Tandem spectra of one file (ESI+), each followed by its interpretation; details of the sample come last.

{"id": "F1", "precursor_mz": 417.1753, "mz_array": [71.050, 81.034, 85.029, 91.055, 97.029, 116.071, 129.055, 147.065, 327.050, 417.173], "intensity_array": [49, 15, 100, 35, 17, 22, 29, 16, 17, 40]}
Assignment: By mass alone: 147.065 C6H11O4+, 129.055 C6H9O3+, 116.071 C5H10NO2+, 91.055 C7H7+, 81.034 C5H5O+. Commonly read as 91.055 (benzyl or tropylium), though other structures fit. No confident formula. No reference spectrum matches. Collision energy 27.5.

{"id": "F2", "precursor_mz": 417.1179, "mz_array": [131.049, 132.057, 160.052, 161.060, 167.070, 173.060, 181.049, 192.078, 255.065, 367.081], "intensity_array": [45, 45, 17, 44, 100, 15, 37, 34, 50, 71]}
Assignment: Tentatively Cleomiscosin C, COc1cc(C2Oc3c(OC)cc4ccc(=O)oc4c3OC2CO)cc(OC)c1O or a related isomer (C21H20O9, [M+H]+). Class: Coumarinolignans. Collision energy 27.5.
Ranked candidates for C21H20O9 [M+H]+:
Cleomiscosin C, COc1cc(C2Oc3c(OC)cc4ccc(=O)oc4c3OC2CO)cc(OC)c1O (43%)
Clemiscosin D, COc1cc(C2Oc3c(c(OC)cc4ccc(=O)oc34)OC2CO)cc(OC)c1O (20%)
COc1cc2ccc(=O)oc2c2c1OC(CO)C(c1ccc(O)c(OC)c1OC)O2 (3%)
not listed (34%)
Peaks:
131.049: C9H7O+
132.057: C9H8O+•
160.052: C10H8O2+•
161.060: C10H9O2+
167.070: C9H11O3+
173.060: C11H9O2+
181.049: C9H9O4+
192.078: C11H12O3+•
255.065: C15H11O4+ (C6H10O5 lost)
367.081: C20H15O7+ (CH6O2 lost)

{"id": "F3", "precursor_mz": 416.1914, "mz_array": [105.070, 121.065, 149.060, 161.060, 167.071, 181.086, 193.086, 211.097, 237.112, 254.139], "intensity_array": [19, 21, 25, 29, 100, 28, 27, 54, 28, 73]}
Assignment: Tentative composition C19H30NO9+. Collision energy 27.5.
Peaks:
105.070: C8H9+
121.065: C8H9O+
149.060: C9H9O2+
161.060: C10H9O2+
167.071: C9H11O3+
181.086: C10H13O3+
193.086: C11H13O3+
211.097: C11H15O4+
237.112: C13H17O4+ (C6H13NO5 lost)
254.139: C13H20NO4+ (C6H10O5 lost)

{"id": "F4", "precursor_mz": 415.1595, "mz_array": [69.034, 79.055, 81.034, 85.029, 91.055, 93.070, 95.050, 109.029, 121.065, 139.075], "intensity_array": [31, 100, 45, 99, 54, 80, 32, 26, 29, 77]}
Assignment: Ion C19H27O10+, likely [M+H]+ of C19H26O10; structure open. Collision energy 27.5.
Peaks:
69.034: C4H5O+
79.055: C6H7+
81.034: C5H5O+
85.029: C4H5O2+
91.055: C7H7+
93.070: C7H9+
95.050: C6H7O+
109.029: C6H5O2+
121.065: C8H9O+
139.075: C8H11O2+

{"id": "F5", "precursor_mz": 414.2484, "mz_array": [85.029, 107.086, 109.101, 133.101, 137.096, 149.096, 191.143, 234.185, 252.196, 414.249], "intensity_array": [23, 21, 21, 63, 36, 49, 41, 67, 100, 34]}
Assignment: Ion C21H36NO7+, likely [M+H]+ of C21H35NO7; structure open. Collision energy 27.5.
Peaks:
85.029: C4H5O2+
107.086: C8H11+
109.101: C8H13+
133.101: C10H13+
137.096: C9H13O+
149.096: C10H13O+
191.143: C13H19O+
234.185: C15H24NO+ (C6H12O6 lost)
252.196: C15H26NO2+ (C6H10O5 lost)
414.249: precursor

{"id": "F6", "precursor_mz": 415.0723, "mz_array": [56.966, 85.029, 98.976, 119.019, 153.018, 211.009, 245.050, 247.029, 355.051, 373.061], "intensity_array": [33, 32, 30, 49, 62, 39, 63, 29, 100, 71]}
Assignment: Losses from the precursor: C2H4O2 to 355.051. By mass alone: 85.029 C4H5O2+. No confident formula. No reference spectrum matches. Collision energy 27.5.

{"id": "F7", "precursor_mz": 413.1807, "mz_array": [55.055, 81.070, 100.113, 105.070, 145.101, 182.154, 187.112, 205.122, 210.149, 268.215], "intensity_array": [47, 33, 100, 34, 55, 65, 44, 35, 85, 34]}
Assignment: By mass alone: 145.101 C11H13+, 105.070 C8H9+, 100.113 C6H14N+. No confident formula. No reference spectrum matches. Collision energy 27.5.

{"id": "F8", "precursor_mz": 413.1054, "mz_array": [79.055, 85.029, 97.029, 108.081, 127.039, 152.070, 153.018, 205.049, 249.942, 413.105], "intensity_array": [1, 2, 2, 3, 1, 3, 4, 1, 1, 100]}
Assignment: By mass alone: 152.070 C8H10NO2+, 127.039 C6H7O3+, 108.081 C7H10N+, 97.029 C5H5O2+, 85.029 C4H5O2+, 79.055 C6H7+. No confident formula. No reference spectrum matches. Collision energy 27.5.

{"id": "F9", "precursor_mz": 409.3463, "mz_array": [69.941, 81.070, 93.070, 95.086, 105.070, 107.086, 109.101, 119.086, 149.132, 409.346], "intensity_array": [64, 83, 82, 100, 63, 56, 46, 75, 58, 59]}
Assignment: Tentative composition C29H45O+. This spectrum alone may not be enough to confirm it. Collision energy 27.5.
Ranked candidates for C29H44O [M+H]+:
CCC(C=CC(C)C1CCC2C3CCC4=CC(=O)C=CC4(C)C3CCC12C)C(C)C (36%)
CCC(C=CC(C)C1CCC2C3CC(=O)C4=CC=CCC4(C)C3CCC12C)C(C)C (4%)
CCC(C=CC(C)C1CCC2C3CCC4=CC=CC(=O)C4(C)C3CCC12C)C(C)C (3%)
not listed (57%)
Peaks:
81.070: C6H9+
93.070: C7H9+
95.086: C7H11+
105.070: C8H9+
107.086: C8H11+
109.101: C8H13+
119.086: C9H11+
149.132: C11H17+
409.346: precursor

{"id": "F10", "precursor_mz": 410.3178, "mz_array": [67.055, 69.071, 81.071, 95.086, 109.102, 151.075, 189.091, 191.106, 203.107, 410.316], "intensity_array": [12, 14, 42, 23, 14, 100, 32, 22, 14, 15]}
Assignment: By mass alone: 109.102 C8H13+, 95.086 C7H11+. No confident formula. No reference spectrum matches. Collision energy 27.5.

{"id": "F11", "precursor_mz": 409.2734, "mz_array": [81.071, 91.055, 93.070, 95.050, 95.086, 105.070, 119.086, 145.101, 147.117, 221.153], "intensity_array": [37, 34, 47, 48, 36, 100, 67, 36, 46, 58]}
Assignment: Ion C27H37O3+, likely [M+H]+ of C27H36O3; structure open. Collision energy 27.5.
Ranked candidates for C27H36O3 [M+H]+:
Apo-10'-violaxanthal, CC(C=CC=O)=CC=CC=C(C)C=CC=C(C)C=CC12OC1(C)CC(O)CC2(C)C (23%)
CC(C=CC=O)=CC=CC=C(C)C=CC=C(C)C1C=C2C(C)(C)CC(O)CC2(C)O1 (in silico) (5%)
CC(=O)CCCC(C)(C)C(=O)C=CC(C)=CC=CC(C)=CC=CC=C(C)C=CC=O (3%)
not listed (69%)
Peaks:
81.071: C6H9+
91.055: C7H7+
93.070: C7H9+
95.050: C6H7O+
95.086: C7H11+
105.070: C8H9+
119.086: C9H11+
145.101: C11H13+
147.117: C11H15+
221.153: C14H21O2+ (C13H16O lost)

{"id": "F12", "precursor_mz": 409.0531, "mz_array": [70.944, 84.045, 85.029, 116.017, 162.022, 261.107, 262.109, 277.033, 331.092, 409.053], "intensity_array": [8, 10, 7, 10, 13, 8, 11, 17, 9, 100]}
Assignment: No confident formula. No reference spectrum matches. Collision energy 27.5.

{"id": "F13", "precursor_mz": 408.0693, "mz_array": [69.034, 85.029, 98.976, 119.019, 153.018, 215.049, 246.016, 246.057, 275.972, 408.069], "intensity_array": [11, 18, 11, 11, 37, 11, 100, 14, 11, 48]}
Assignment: Losses from the precursor: C6H10O5 to 246.016. By mass alone: 85.029 C4H5O2+. No confident formula. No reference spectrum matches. Collision energy 27.5.

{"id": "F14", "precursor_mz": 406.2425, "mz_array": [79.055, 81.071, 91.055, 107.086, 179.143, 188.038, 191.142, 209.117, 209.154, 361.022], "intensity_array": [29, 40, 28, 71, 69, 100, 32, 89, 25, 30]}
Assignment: By mass alone: 107.086 C8H11+, 91.055 C7H7+. Commonly read as 91.055 (benzyl or tropylium), though other structures fit. No confident formula. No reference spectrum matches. Collision energy 27.5.

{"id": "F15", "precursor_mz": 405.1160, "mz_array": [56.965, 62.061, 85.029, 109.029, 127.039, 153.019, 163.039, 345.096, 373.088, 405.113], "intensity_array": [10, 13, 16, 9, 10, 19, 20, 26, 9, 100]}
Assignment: Losses from the precursor: C2H4O2 to 345.096. By mass alone: 127.039 C6H7O3+, 109.029 C6H5O2+. No confident formula. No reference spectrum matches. Collision energy 27.5.

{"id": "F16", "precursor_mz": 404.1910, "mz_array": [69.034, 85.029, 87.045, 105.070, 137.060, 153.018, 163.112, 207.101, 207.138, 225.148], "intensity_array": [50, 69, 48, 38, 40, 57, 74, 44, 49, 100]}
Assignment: Tentative composition C18H30NO9+. Collision energy 27.5.
Peaks:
69.034: C4H5O+
85.029: C4H5O2+
87.045: C4H7O2+
105.070: C8H9+
137.060: C8H9O2+
153.018: C7H5O4+
163.112: C11H15O+
207.101: C12H15O3+ (C6H15NO6 lost)
207.138: C13H19O2+ (C5H11NO7 lost)
225.148: C13H21O3+ (C5H9NO6 lost)

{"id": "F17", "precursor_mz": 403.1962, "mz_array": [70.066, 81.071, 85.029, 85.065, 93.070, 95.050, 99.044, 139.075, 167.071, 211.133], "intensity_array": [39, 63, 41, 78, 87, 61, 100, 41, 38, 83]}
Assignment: By mass alone: 167.071 C9H11O3+, 99.044 C5H7O2+, 95.050 C6H7O+, 93.070 C7H9+, 85.065 C5H9O+. No confident formula. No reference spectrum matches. Collision energy 27.5.

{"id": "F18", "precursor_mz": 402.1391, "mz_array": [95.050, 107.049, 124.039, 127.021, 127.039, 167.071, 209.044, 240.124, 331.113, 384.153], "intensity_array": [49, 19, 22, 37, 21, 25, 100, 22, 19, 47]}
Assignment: Tentative composition C17H24NO10+. Collision energy 27.5.
Peaks:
95.050: C6H7O+
107.049: C7H7O+
127.039: C6H7O3+
167.071: C9H11O3+
209.044: C10H9O5+ (C7H15NO5 lost)
240.124: C12H18NO4+ (C5H6O6 lost)

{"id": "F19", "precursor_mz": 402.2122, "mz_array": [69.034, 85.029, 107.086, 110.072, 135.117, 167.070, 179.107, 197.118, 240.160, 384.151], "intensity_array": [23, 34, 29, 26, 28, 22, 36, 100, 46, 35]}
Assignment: Tentative composition C19H32NO8+. Collision energy 27.5.
Peaks:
69.034: C4H5O+
85.029: C4H5O2+
107.086: C8H11+
135.117: C10H15+
167.070: C9H11O3+
179.107: C11H15O2+
197.118: C11H17O3+
240.160: C13H22NO3+ (C6H10O5 lost)

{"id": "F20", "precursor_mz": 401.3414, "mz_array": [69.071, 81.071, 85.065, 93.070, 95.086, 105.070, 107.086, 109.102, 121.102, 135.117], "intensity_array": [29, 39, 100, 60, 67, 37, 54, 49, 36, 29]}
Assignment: Ion C27H45O2+, likely [M+H]+ of C27H44O2; structure open. Class: Steroids and steroid derivatives. Collision energy 27.5.
Ranked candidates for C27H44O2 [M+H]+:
alfacalcidol, C=C1C(=CC=C2CCCC3(C)C2CCC3C(C)CCCC(C)C)CC(O)CC1O (36%)
Gefarnate, CC(C)=CCCC(C)=CCCC(C)=CCCC(=O)OCC=C(C)CCC=C(C)C (13%)
25-epoxycholesterol, CC(CCC1OC1(C)C)C1CCC2C3CC=C4CC(O)CCC4(C)C3CCC12C (10%)
7-Oxocholesterol, CC(C)CCCC(C)C1CCC2C3C(=O)C=C4CC(O)CCC4(C)C3CCC12C (7%)
3beta-hydroxy-5-cholesten-26-al, CC(C=O)CCCC(C)C1CCC2C3CC=C4CC(O)CCC4(C)C3CCC12C (5%)
not listed (29%)
Peaks:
69.071: C5H9+
81.071: C6H9+
85.065: C5H9O+
93.070: C7H9+
95.086: C7H11+
105.070: C8H9+
107.086: C8H11+
109.102: C8H13+
121.102: C9H13+
135.117: C10H15+

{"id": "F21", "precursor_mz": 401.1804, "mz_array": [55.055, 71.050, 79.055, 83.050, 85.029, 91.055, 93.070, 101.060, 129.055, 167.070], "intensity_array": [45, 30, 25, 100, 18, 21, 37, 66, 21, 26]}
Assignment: Ion C19H29O9+, likely [M+H]+ of C19H28O9; structure open. Collision energy 27.5.
Peaks:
55.055: C4H7+
71.050: C4H7O+
79.055: C6H7+
83.050: C5H7O+
85.029: C4H5O2+
91.055: C7H7+
93.070: C7H9+
101.060: C5H9O2+
129.055: C6H9O3+
167.070: C9H11O3+

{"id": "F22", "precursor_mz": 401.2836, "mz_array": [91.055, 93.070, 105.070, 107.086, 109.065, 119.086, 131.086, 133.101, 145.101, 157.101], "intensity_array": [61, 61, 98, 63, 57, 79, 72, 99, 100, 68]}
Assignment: Candidate ion formulas, none certain: C29H37O+, score 0.84. If C29H37O+: fragments: 157.101 C12H13+, 145.101 C11H13+, 133.101 C10H13+, 131.086 C10H11+, 119.086 C9H11+, 109.065 C7H9O+, 107.086 C8H11+, 105.070 C8H9+, 93.070 C7H9+, 91.055 C7H7+. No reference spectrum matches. Collision energy 27.5.

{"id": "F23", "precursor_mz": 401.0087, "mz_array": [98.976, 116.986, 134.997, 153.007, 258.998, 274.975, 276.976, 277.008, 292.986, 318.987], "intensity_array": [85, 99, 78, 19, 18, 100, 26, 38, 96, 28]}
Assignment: Probably not a sample metabolite as such: calcium adduct ion, CaC13H15NO9S+. Collision energy 27.5.

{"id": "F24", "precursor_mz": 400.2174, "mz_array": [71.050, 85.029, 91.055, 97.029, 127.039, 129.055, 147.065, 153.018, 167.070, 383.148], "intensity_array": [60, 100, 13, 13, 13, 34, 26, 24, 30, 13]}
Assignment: Ion C16H34NO10+, likely [M+NH4]+ of C16H30O10; structure open. Collision energy 27.5.
Ranked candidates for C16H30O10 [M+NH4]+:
CCCCOC1OC(C)C(OC2OC(CO)C(O)C(O)C2O)C(O)C1O (14%)
CC1OC(OCC2OC(OC(C)(C)C)C(O)C(O)C2O)C(O)C(O)C1O (8%)
CCCCOC1OC(CO)C(O)C(O)C1OC1OC(C)C(O)C(O)C1O (in silico) (5%)
CC(C)(C)C1OC(COC2OC(CO)C(O)C(O)C2O)C(O)C(O)C1O (4%)
not listed (69%)
Peaks:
71.050: C4H7O+
85.029: C4H5O2+
91.055: C7H7+
97.029: C5H5O2+
127.039: C6H7O3+
129.055: C6H9O3+
147.065: C6H11O4+
153.018: C7H5O4+
167.070: C9H11O3+

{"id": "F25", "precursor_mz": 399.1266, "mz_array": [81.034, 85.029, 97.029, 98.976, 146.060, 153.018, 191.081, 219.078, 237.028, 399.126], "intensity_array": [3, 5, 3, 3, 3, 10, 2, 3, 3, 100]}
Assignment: By mass alone: 97.029 C5H5O2+, 85.029 C4H5O2+, 81.034 C5H5O+. No confident formula. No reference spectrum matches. Collision energy 27.5.

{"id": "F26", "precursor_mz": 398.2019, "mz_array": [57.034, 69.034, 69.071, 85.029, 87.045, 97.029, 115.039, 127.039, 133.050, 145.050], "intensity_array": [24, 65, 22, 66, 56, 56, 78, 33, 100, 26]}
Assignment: Tentatively 3-Methyl-3-butenyl apiosyl-(1->6)-glucoside, C=C(C)CCOC1OC(COC2OCC(O)(CO)C2O)C(O)C(O)C1O or a related isomer (C16H28O10, [M+NH4]+). Collision energy 27.5.
Ranked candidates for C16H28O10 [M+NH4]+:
3-Methyl-3-butenyl apiosyl-(1->6)-glucoside, C=C(C)CCOC1OC(COC2OCC(O)(CO)C2O)C(O)C(O)C1O (10%)
not listed (90%)
Peaks:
57.034: C3H5O+
69.034: C4H5O+
69.071: C5H9+
85.029: C4H5O2+
87.045: C4H7O2+
97.029: C5H5O2+
115.039: C5H7O3+
127.039: C6H7O3+
133.050: C5H9O4+
145.050: C6H9O4+

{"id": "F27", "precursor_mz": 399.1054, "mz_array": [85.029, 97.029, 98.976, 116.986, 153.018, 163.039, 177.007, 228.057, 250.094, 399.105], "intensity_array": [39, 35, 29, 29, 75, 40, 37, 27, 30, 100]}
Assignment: By mass alone: 97.029 C5H5O2+, 85.029 C4H5O2+. No confident formula. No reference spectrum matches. Collision energy 27.5.

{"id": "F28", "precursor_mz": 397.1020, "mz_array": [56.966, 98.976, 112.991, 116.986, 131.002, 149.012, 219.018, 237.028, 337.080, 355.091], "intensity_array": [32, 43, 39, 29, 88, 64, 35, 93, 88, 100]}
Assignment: Probably not a sample metabolite as such: calcium adduct ion, CaC13H25O11+. Collision energy 27.5.

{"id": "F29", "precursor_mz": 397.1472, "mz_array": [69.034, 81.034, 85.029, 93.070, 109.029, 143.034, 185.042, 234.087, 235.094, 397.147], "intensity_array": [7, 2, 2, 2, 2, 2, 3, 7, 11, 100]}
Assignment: Losses from the precursor: C6H10O5 to 235.094. By mass alone: 143.034 C6H7O4+, 109.029 C6H5O2+, 93.070 C7H9+, 85.029 C4H5O2+, 81.034 C5H5O+. No confident formula. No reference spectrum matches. Collision energy 27.5.

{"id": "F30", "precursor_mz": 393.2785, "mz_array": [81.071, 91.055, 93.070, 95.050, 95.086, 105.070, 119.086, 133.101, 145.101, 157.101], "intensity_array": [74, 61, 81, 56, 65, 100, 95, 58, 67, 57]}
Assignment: Ion C27H37O2+, likely [M+H]+ of C27H36O2; structure open. Class: Prenol lipids. Collision energy 27.5.
Ranked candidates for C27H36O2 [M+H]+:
3-hydroxy-10'-apo-alpha-carotenal, CC(C=CC=O)=CC=CC=C(C)C=CC=C(C)C=CC1C(C)=CC(O)CC1(C)C (37%)
not listed (63%)
Peaks:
81.071: C6H9+
91.055: C7H7+
93.070: C7H9+
95.050: C6H7O+
95.086: C7H11+
105.070: C8H9+
119.086: C9H11+
133.101: C10H13+
145.101: C11H13+
157.101: C12H13+

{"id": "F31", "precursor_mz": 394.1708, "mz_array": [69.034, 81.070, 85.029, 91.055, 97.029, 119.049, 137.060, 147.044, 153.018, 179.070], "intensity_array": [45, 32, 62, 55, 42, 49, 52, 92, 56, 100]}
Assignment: Tentative composition C16H28NO10+. Collision energy 27.5.
Ranked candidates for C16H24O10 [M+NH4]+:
6-O-methylcatalpol, COC1C2C=COC(OC3OC(CO)C(O)C(O)C3O)C2C2(CO)OC12 (16%)
COC(=O)C1=COC(OC2OC(CO)C(O)C(O)C2O)C2C(O)CCC12 (7%)
Guaiacylglycerol 2-glucoside, COc1cc(C(O)C(CO)OC2OC(CO)C(O)C(O)C2O)ccc1O (6%)
not listed (71%)
Peaks:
69.034: C4H5O+
81.070: C6H9+
85.029: C4H5O2+
91.055: C7H7+
97.029: C5H5O2+
119.049: C8H7O+
137.060: C8H9O2+
147.044: C9H7O2+
153.018: C7H5O4+
179.070: C10H11O3+

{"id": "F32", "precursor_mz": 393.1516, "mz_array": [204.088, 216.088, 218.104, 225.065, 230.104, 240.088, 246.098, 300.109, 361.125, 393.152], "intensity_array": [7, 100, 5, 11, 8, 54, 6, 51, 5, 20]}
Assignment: Tentatively COC(=O)NC(C(=O)OC)C(O)Cc1c(C)nc2n(C)c3nc[nH]c3c(=O)n12 (C16H20N6O6, [M+H]+). Class: Carboxylic acids and derivatives. Collision energy 27.5.
Ranked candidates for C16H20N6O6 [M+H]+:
COC(=O)NC(C(=O)OC)C(O)Cc1c(C)nc2n(C)c3nc[nH]c3c(=O)n12 (66%)
COC(=O)NC(CC(O)c1c(C)nc2n(C)c3nc[nH]c3c(=O)n12)C(=O)OC (in silico) (3%)
not listed (31%)
Peaks:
204.088: C9H10N5O+ (C7H11NO5 lost)
216.088: C10H10N5O+ (C6H11NO5 lost)
218.104: C10H12N5O+ (C6H9NO5 lost)
225.065: C11H7N5O+•
230.104: C11H12N5O+ (C5H9NO5 lost)
240.088: C12H10N5O+ (C4H11NO5 lost)
300.109: C14H14N5O3+ (C2H7NO3 lost)
361.125: C15H17N6O5+ (CH4O lost)
393.152: precursor

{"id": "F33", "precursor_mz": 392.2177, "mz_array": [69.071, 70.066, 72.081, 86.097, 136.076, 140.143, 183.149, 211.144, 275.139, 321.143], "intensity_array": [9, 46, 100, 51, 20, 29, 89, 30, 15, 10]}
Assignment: Ion C20H30N3O5+, likely [M+H]+ of C20H29N3O5; structure open. Collision energy 27.5.
Ranked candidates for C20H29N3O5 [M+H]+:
Pro-Leu-Tyr, CC(C)CC(NC(=O)C1CCCN1)C(=O)NC(Cc1ccc(O)cc1)C(=O)O (19%)
Pro-Ile-Tyr, CCC(C)C(NC(=O)C1CCCN1)C(=O)NC(Cc1ccc(O)cc1)C(=O)O (18%)
not listed (63%)
Peaks:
69.071: C5H9+
70.066: C4H8N+
72.081: C4H10N+
86.097: C5H12N+
136.076: C8H10NO+
140.143: C9H18N+
183.149: C10H19N2O+
211.144: C11H19N2O2+ (C9H11NO3 lost)
275.139: C15H19N2O3+ (C5H11NO2 lost)

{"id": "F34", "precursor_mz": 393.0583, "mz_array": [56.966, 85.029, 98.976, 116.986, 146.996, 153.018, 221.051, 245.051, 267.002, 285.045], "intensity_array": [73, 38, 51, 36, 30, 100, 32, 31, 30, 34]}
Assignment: By mass alone: 85.029 C4H5O2+. No confident formula. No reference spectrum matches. Collision energy 27.5.

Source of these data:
Species named by the depositors: Triadica sebifera
Mass spectrometer: Q Exactive
Project: Reference metabolome of Triadica sebifera, several tissues, redundant spectra removed
